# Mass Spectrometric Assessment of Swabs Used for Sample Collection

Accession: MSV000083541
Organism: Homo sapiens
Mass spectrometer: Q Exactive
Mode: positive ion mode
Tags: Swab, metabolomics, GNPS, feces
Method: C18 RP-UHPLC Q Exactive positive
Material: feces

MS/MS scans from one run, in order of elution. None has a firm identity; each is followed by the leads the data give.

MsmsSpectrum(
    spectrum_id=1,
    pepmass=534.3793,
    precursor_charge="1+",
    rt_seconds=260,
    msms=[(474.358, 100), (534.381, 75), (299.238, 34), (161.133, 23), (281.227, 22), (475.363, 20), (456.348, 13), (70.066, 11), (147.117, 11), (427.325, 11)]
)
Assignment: Losses from the precursor: C2H4O2 to 474.358. Ranked ion formulas (unconfirmed): C31H52NO6+ (79% of fragment height). Under C31H52NO6+: fragments: 474.358 C29H48NO4+, 456.348 C29H46NO3+, 299.238 C21H31O+, 281.227 C21H29+, 161.133 C12H17+, 147.117 C11H15+, 70.066 C4H8N+. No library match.

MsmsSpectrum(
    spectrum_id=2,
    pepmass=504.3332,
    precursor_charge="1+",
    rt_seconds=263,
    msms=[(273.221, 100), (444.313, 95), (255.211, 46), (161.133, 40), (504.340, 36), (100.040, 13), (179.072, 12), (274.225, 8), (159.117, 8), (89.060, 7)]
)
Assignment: C29H46NO6+; most likely C29H45NO6 as [M+H]+. No structure assigned.
Possible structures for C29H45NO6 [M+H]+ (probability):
  CC(=O)OC1CC(C(=O)O)CNC12OC1CC3C4CCC5CC(O)CCC5(C)C4CCC3(C)C1C2C (in silico): 0.11
  none of these: 0.89
Peak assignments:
  100.040: C4H6NO2+
  159.117: C12H15+
  161.133: C12H17+
  179.072: C10H11O3+
  255.211: C19H27+
  273.221: C19H29O+
  444.313: C27H42NO4+

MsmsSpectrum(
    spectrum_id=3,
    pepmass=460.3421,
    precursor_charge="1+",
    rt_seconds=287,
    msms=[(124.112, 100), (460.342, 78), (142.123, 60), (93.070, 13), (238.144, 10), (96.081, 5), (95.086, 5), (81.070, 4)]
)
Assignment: Composition C28H46NO4+; not identified further. A better scan would help confirm this.
Peak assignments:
  93.070: C7H9+
  95.086: C7H11+
  96.081: C6H10N+
  124.112: C8H14N+
  142.123: C8H16NO+
  238.144: C13H20NO3+
  460.342: C28H46NO4+ (precursor)

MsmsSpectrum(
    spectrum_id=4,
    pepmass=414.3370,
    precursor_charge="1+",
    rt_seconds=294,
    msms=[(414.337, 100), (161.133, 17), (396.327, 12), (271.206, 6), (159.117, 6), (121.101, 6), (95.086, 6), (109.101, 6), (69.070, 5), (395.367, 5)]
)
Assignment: C27H44NO2+; most likely C27H43NO2 as [M+H]+. No structure assigned. Likely class: Steroids and steroid derivatives.
Possible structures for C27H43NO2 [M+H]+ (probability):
  Solasodine, CC1CCC2(NC1)OC1CC3C4CC=C5CC(O)CCC5(C)C4CCC3(C)C1C2C: 0.30
  CC1CCC2(NC1)OC1CC3C4CCC5CCC=C(O)C5(C)C4CCC3(C)C1C2C: 0.16
  CC(CN)CCC1OC2CC3C4CCC5CC(=O)C=CC5(C)C4CCC3(C)C2C1C: 0.08
  CC1CCC2(NC1)OC1C(O)C3C4CC=C5CCCCC5(C)C4CCC3(C)C1C2C (in silico): 0.03
  none of these: 0.43
Peak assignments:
  69.070: C5H9+
  95.086: C7H11+
  109.101: C8H13+
  121.101: C9H13+
  159.117: C12H15+
  161.133: C12H17+
  271.206: C19H27O+
  396.327: C27H42NO+
  414.337: C27H44NO2+ (precursor)

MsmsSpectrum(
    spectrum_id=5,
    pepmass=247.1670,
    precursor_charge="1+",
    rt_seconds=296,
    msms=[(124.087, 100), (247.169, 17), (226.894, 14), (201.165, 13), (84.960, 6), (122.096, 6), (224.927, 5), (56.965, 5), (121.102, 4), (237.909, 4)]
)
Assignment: Composition C14H24NaO2+; not identified further. This ion alone may not settle the call.

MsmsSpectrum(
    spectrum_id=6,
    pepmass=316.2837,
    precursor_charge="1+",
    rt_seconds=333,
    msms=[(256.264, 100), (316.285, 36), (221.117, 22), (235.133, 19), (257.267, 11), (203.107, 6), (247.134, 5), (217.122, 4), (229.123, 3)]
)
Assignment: Best ion formula, uncertain: C18H38NO3+.
Peak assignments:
  256.264: C16H34NO+
  316.285: C18H38NO3+ (precursor)

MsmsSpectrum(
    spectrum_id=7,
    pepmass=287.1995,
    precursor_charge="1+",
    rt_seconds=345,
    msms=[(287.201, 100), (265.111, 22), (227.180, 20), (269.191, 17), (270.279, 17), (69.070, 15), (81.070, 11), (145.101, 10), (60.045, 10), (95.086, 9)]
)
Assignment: Best ion formula, uncertain: C19H27O2+.
Possible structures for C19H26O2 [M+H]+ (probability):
  CC12C=CC(O)CC1=CCC1C2CCC2(C)C(O)=CCC12: 0.05
  CC12CCC3C(CCC4CC=CC(=O)C43C)C1CCC2=O: 0.04
  CC12CCC3C(CC(=O)C4CC=CCC43C)C1CCC2=O: 0.03
  none of these: 0.88
Peak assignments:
  69.070: C5H9+
  81.070: C6H9+
  95.086: C7H11+
  145.101: C11H13+
  227.180: C17H23+
  269.191: C19H25O+
  287.201: C19H27O2+ (precursor)

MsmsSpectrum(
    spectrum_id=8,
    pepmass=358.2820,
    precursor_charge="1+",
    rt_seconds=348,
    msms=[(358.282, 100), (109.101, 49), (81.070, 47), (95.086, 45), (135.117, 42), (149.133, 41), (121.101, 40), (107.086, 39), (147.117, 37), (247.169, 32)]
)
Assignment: Fragments with one fitting formula: 149.133 C11H17+, 147.117 C11H15+, 135.117 C10H15+, 121.101 C9H13+, 109.101 C8H13+, 107.086 C8H11+, 95.086 C7H11+, 81.070 C6H9+. No confident formula. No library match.
